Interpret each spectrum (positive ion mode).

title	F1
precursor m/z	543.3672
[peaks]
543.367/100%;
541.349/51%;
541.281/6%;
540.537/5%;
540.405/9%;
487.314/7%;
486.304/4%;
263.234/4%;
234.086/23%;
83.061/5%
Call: Tentative composition C31H52NaO6+. This scan alone may not settle the call. RT 11.7 min.

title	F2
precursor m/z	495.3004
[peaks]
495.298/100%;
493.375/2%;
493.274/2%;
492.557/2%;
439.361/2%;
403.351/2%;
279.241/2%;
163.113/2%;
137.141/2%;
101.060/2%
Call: Ion formula C29H45NaO3P+; adduct and structure open. This ion alone may not settle the call. RT 11.7 min.

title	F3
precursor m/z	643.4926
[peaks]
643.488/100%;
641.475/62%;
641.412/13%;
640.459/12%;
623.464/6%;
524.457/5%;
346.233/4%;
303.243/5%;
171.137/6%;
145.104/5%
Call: Tentative composition C38H68NaO6+. This scan alone may not settle the call. RT 11.7 min.

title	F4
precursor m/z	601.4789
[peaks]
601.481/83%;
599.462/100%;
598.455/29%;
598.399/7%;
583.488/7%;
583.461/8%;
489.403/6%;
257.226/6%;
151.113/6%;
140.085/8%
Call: Tentative composition C36H66NaO5+. This ion alone may not settle the call. RT 11.7 min.

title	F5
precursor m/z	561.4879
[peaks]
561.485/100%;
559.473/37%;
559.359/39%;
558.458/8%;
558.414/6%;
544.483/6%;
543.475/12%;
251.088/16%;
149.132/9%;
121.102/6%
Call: Tentative composition C36H65O4+. This scan alone may not settle the call. RT 11.7 min.

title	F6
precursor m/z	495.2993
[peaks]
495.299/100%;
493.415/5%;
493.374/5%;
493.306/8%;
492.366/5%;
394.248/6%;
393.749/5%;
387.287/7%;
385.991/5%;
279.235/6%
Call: Ion formula C29H45NaO3P+; adduct and structure open. This ion alone may not settle the call. RT 11.7 min.

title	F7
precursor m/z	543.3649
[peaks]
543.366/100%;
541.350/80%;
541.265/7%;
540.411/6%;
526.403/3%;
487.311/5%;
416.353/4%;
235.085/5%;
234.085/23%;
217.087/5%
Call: Tentative composition C31H52NaO6+. RT 11.7 min.

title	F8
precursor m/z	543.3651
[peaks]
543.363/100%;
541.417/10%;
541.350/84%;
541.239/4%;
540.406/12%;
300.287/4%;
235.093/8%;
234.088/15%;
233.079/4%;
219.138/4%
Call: Tentative composition C31H52NaO6+. RT 11.7 min.

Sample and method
Organism: Mus musculus
Mass spectrometer: maXis
Preparation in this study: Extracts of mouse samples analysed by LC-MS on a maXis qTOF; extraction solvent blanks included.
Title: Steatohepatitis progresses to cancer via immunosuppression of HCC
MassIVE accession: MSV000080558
